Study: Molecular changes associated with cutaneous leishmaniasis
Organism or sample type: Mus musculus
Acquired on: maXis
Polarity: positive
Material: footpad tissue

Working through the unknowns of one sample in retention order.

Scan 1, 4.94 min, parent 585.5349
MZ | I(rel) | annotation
304.2621 | 100 | 
305.2619 | 25 | 
95.0845 | 13 | C7H11+
129.1030 | 9 | C6H13N2O+
93.0709 | 8 | C7H9+
119.0861 | 7 | C9H11+
165.1677 | 7 | 
251.0673 | 7 | 
115.0054 | 6 | 
136.0654 | 6 | 
302.2527 | 6 | 
302.1331 | 5 | 
337.2637 | 5 | 
86.0919 | 5 | 
127.1122 | 5 | C8H15O+
169.1374 | 5 | 
393.2014 | 5 | 
101.0643 | 5 | 
97.1016 | 5 | C7H13+
105.0692 | 5 | C8H9+
282.2804 | 5 | C18H36NO+
320.0050 | 5 | 
ID: Tentative composition C36H70N2NaO2+. Another ion of the same compound would help confirm this. Estimated probability 0.81.

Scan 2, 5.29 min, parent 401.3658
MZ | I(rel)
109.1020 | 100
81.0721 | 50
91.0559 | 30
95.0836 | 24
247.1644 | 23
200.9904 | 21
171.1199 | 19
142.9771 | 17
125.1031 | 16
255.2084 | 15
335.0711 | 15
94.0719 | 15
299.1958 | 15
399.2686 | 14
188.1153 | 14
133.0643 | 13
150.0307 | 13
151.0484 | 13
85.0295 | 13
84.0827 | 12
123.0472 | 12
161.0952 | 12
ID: By mass alone: 109.1020 C8H13+, 85.0295 C4H5O2+.

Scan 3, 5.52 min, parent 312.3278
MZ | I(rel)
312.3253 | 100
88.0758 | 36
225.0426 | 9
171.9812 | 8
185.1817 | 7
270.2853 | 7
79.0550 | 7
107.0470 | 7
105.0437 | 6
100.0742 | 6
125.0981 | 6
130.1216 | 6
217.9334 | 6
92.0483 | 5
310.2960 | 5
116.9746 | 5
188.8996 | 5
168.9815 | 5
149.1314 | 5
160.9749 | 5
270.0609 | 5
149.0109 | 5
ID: Tentative composition C20H42NO+.

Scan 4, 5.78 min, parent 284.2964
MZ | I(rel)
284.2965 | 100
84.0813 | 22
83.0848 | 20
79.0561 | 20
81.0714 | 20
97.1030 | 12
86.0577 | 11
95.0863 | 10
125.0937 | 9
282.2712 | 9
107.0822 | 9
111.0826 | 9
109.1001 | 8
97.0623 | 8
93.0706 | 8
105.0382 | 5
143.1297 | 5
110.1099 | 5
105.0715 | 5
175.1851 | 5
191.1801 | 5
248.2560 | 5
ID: The ion is C18H38NO+.

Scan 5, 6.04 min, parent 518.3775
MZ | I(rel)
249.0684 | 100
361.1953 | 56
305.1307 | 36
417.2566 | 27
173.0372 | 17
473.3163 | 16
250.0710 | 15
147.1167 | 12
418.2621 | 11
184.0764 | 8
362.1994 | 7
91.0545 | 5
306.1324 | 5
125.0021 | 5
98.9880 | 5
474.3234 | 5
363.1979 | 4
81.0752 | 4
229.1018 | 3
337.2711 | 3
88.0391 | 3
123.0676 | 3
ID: Precursor loses C2H7N to 473.3163. By mass alone: 147.1167 C11H15+, 91.0545 C7H7+.

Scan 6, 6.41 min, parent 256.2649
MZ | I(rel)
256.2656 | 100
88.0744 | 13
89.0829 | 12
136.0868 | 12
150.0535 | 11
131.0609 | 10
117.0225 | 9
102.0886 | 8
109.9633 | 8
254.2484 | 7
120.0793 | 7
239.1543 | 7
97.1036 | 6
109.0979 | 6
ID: The ion is C16H34NO+. This scan alone may not settle the call.
